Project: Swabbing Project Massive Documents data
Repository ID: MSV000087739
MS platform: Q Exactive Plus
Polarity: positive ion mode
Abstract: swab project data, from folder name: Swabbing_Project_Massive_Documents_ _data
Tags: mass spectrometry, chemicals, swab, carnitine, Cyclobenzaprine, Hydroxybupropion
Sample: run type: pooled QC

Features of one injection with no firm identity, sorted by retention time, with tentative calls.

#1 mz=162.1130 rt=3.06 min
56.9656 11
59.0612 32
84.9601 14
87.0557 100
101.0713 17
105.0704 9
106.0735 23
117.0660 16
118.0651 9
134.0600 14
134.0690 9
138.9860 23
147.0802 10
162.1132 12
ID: Composition C7H16NO3+; not identified further. This scan alone may not settle the call. Much of the strong signal is not assigned to this ion.

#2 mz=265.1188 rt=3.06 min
81.0705 47 C6H9+
85.0653 58 C5H9O+
93.0703 100 C7H9+
99.0443 96 C5H7O2+
105.0703 50 C8H9+
109.0651 49 C7H9O+
119.0854 43 C9H11+
123.0805 54 C8H11O+
135.0802 40 C9H11O+
161.0962 43 C11H13O+
187.1120 39
191.0700 56 C11H11O3+
205.1225 60
247.1321 79
ID: Likely formula C13H16N2O4 ([M+H]+, ion C13H17N2O4+). This scan alone may not settle the call. (p = 0.71)

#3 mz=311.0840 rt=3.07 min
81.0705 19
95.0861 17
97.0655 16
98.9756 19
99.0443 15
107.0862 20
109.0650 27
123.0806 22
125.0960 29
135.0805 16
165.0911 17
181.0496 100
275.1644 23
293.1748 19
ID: Low-mass fragments fit 107.0862 C8H11+, 97.0655 C6H9O+, 95.0861 C7H11+, 81.0705 C6H9+. Formula: undetermined. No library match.

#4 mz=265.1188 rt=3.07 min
71.0497 34 C4H7O+
85.0653 57 C5H9O+
93.0703 82 C7H9+
95.0860 42 C7H11+
99.0445 100 C5H7O2+
105.0703 41 C8H9+
109.0650 41 C7H9O+
119.0854 36 C9H11+
121.1014 50 C9H13+
123.0807 35 C8H11O+
159.1167 33 C12H15+
187.1115 35
205.1226 51
247.1324 74
ID: Likely formula C13H16N2O4 ([M+H]+, ion C13H17N2O4+). This scan alone may not settle the call. (p = 0.71)

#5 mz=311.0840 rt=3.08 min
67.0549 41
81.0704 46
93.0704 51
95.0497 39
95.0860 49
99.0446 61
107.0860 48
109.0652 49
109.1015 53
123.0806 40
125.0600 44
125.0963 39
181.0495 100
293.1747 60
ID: Low-mass fragments fit 109.1015 C8H13+, 107.0860 C8H11+, 95.0860 C7H11+, 95.0497 C6H7O+, 93.0704 C7H9+, 81.0704 C6H9+, 67.0549 C5H7+. Formula: undetermined. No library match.

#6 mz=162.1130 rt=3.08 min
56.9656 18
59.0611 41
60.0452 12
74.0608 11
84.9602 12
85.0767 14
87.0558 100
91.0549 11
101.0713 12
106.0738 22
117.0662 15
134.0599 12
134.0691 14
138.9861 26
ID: Composition C7H16NO3+; not identified further. This scan alone may not settle the call. Much of the strong signal is not assigned to this ion.

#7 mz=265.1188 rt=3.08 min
71.0498 28 C4H7O+
85.0653 61 C5H9O+
93.0704 63 C7H9+
95.0860 28 C7H11+
99.0445 100 C5H7O2+
105.0704 30 C8H9+
109.0651 36 C7H9O+
119.0859 36 C9H11+
121.1013 44 C9H13+
123.0805 31 C8H11O+
135.0806 29 C9H11O+
187.1121 30
205.1226 52
247.1326 54
ID: Likely formula C13H16N2O4 ([M+H]+, ion C13H17N2O4+). This scan alone may not settle the call. (p = 0.71)

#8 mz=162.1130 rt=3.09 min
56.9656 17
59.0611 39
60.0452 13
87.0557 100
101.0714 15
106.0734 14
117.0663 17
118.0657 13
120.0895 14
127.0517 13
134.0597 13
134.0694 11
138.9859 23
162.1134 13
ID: Composition C7H16NO3+; not identified further. This scan alone may not settle the call. Much of the strong signal is not assigned to this ion.

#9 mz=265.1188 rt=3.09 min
71.0498 32 C4H7O+
85.0653 65 C5H9O+
93.0703 76 C7H9+
99.0445 100 C5H7O2+
105.0703 35 C8H9+
109.0651 37 C7H9O+
119.0857 40 C9H11+
121.1016 45 C9H13+
123.0807 39 C8H11O+
135.0806 36 C9H11O+
159.1166 33 C12H15+
187.1120 38
205.1226 62
247.1331 62
ID: Composition C13H17N2O4+; not identified further. This scan alone may not settle the call. (p = 0.93)

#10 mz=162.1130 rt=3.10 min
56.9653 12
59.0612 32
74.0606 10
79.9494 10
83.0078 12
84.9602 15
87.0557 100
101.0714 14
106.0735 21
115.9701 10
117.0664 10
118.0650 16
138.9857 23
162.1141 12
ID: Composition C7H16NO3+; not identified further. This scan alone may not settle the call. Much of the strong signal is not assigned to this ion.

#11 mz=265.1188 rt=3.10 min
67.0548 39 C5H7+
81.0704 41 C6H9+
85.0653 68 C5H9O+
93.0704 89 C7H9+
99.0445 100 C5H7O2+
105.0703 58 C8H9+
109.0653 50 C7H9O+
119.0859 51 C9H11+
121.1013 59 C9H13+
123.0808 39 C8H11O+
147.0806 48 C10H11O+
159.1169 39 C12H15+
205.1226 52
247.1324 81
ID: Composition C13H17N2O4+; not identified further. This scan alone may not settle the call. (p = 0.93)

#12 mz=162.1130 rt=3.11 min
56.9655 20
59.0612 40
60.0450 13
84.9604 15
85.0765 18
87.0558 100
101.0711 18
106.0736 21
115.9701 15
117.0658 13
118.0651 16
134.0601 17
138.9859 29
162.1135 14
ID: Composition C7H16NO3+; not identified further. This scan alone may not settle the call. Much of the strong signal is not assigned to this ion.

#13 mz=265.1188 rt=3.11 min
85.0651 54 C5H9O+
93.0704 100 C7H9+
95.0496 62 C6H7O+
95.0861 48 C7H11+
99.0444 84 C5H7O2+
105.0702 66 C8H9+
109.0651 47 C7H9O+
111.0442 54 C6H7O2+
119.0860 58 C9H11+
121.1013 47 C9H13+
145.1008 49 C11H13+
147.0804 55 C10H11O+
205.1222 66
247.1329 83
ID: Composition C13H17N2O4+; not identified further. This scan alone may not settle the call. (p = 0.93)

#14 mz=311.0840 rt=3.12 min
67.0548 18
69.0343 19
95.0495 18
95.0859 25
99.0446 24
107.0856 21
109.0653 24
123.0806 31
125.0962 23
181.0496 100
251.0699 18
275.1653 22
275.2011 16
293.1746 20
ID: Low-mass fragments fit 107.0856 C8H11+, 99.0446 C5H7O2+, 95.0859 C7H11+, 69.0343 C4H5O+, 67.0548 C5H7+. Formula: undetermined. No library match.

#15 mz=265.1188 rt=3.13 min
81.0706 58 C6H9+
93.0704 100 C7H9+
95.0498 63 C6H7O+
95.0862 67 C7H11+
99.0444 100 C5H7O2+
105.0702 87 C8H9+
109.0654 68 C7H9O+
119.0856 74 C9H11+
121.1015 62 C9H13+
147.0807 71 C10H11O+
161.0963 59 C11H13O+
187.1124 60
205.1231 70
247.1318 97
ID: Composition C13H17N2O4+; not identified further. This scan alone may not settle the call. (p = 0.93)

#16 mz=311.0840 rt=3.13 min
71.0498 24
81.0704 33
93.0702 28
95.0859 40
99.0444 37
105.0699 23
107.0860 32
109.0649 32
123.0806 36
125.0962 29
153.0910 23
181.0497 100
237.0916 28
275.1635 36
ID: Low-mass fragments fit 107.0860 C8H11+, 105.0699 C8H9+, 95.0859 C7H11+, 93.0702 C7H9+, 81.0704 C6H9+, 71.0498 C4H7O+. Formula: undetermined. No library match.

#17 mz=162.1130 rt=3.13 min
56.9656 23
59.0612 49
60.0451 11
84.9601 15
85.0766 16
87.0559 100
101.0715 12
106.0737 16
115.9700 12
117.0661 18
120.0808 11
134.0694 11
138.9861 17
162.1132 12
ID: Best ion formula, uncertain: C7H16NO3+. This scan alone may not settle the call. Much of the strong signal is not assigned to this ion.

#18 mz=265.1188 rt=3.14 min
81.0704 59 C6H9+
85.0652 60 C5H9O+
93.0703 100 C7H9+
95.0495 63 C6H7O+
95.0860 59 C7H11+
99.0444 98 C5H7O2+
105.0703 65 C8H9+
109.0649 51 C7H9O+
119.0859 55 C9H11+
135.0804 65 C9H11O+
145.1013 49 C11H13+
205.1222 60
207.1014 63 C12H15O3+
247.1319 68
ID: Composition C13H17N2O4+; not identified further. This scan alone may not settle the call. (p = 0.93)

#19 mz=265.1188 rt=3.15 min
81.0341 48 C5H5O+
81.0704 53 C6H9+
85.0652 47 C5H9O+
93.0705 81 C7H9+
95.0497 50 C6H7O+
95.0860 53 C7H11+
99.0445 84 C5H7O2+
105.0702 44 C8H9+
109.0655 59 C7H9O+
119.0860 50 C9H11+
121.0287 74 C7H5O2+
135.0806 56 C9H11O+
205.1221 54
247.1318 100
ID: Composition C13H17N2O4+; not identified further. This scan alone may not settle the call. (p = 0.93)

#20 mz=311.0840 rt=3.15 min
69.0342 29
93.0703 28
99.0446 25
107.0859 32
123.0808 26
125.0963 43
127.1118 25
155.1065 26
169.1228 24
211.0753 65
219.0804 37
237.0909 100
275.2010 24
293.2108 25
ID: Low-mass fragments fit 107.0859 C8H11+, 93.0703 C7H9+, 69.0342 C4H5O+. Candidate ion formulas, none certain: C19H16ClO2+ 0.39; C18H16O3P+ 0.38. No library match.

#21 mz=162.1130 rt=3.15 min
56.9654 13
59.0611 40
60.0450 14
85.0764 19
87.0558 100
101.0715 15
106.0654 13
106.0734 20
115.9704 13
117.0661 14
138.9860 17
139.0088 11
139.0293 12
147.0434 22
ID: Best ion formula, uncertain: C7H16NO3+. This scan alone may not settle the call. Much of the strong signal is not assigned to this ion.

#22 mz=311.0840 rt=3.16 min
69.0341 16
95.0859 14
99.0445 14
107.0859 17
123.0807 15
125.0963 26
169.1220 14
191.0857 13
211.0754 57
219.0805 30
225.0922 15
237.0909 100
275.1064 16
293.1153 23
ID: Candidate ion formulas, none certain: C18H16O3P+ 0.57; C19H16ClO2+ 0.40. The first would be C18H15O3P as [M+H]+. Under C18H16O3P+: fragment formulas: 191.0857 C15H11+, 107.0859 C8H11+. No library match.

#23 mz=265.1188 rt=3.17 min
67.0548 42 C5H7+
71.0499 46 C4H7O+
81.0706 48 C6H9+
85.0653 52 C5H9O+
93.0704 82 C7H9+
98.9758 52
99.0446 100 C5H7O2+
105.0702 49 C8H9+
119.0857 42 C9H11+
121.1012 45 C9H13+
123.0807 46 C8H11O+
205.1222 55
207.1012 48 C12H15O3+
247.1328 73
ID: Composition C13H17N2O4+; not identified further. This scan alone may not settle the call. (p = 0.93)

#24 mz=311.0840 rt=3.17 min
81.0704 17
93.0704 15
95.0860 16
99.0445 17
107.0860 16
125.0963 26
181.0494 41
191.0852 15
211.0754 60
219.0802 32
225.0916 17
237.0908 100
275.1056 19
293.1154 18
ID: Mass differences fit HCl to 275.1056. Low-mass fragments fit 107.0860 C8H11+, 95.0860 C7H11+, 93.0704 C7H9+, 81.0704 C6H9+. Formula: undetermined. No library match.

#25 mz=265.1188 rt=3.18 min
81.0706 34 C6H9+
85.0653 61 C5H9O+
93.0704 100 C7H9+
95.0496 39 C6H7O+
99.0445 100 C5H7O2+
107.0857 39 C8H11+
109.0650 49 C7H9O+
119.0858 49 C9H11+
121.1012 61 C9H13+
123.0808 35 C8H11O+
135.0805 38 C9H11O+
205.1224 43
207.1019 40 C12H15O3+
247.1327 76
ID: Composition C13H17N2O4+; not identified further. This scan alone may not settle the call. (p = 0.93)

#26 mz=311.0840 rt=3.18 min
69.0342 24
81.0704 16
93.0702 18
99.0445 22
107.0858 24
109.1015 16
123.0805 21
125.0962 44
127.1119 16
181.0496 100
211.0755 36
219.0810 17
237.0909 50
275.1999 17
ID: Low-mass fragments fit 109.1015 C8H13+, 107.0858 C8H11+, 93.0702 C7H9+, 81.0704 C6H9+, 69.0342 C4H5O+. Formula: undetermined. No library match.

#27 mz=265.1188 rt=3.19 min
85.0653 67 C5H9O+
93.0703 99 C7H9+
95.0496 38 C6H7O+
95.0859 47 C7H11+
99.0445 100 C5H7O2+
105.0702 41 C8H9+
109.0649 49 C7H9O+
121.1012 60 C9H13+
123.0809 39 C8H11O+
145.0650 39 C10H9O+
173.0592 41 C11H9O2+
205.1222 50
207.1019 46 C12H15O3+
247.1329 78
ID: Composition C13H17N2O4+; not identified further. This scan alone may not settle the call. (p = 0.93)

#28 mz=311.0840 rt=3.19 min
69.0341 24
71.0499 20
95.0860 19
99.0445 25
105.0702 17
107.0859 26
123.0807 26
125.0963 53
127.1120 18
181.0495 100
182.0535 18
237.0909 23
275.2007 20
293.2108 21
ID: Low-mass fragments fit 107.0859 C8H11+, 105.0702 C8H9+, 95.0860 C7H11+, 71.0499 C4H7O+, 69.0341 C4H5O+. Formula: undetermined. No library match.

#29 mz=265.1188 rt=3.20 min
81.0704 40 C6H9+
85.0653 59 C5H9O+
93.0702 68 C7H9+
95.0496 56 C6H7O+
95.0862 42 C7H11+
99.0445 100 C5H7O2+
107.0861 47 C8H11+
119.0857 44 C9H11+
121.1013 49 C9H13+
145.0648 43 C10H9O+
205.0859 40 C12H13O3+
205.1220 57
207.1015 41 C12H15O3+
247.1318 73
ID: Composition C13H17N2O4+; not identified further. This scan alone may not settle the call. (p = 0.93)
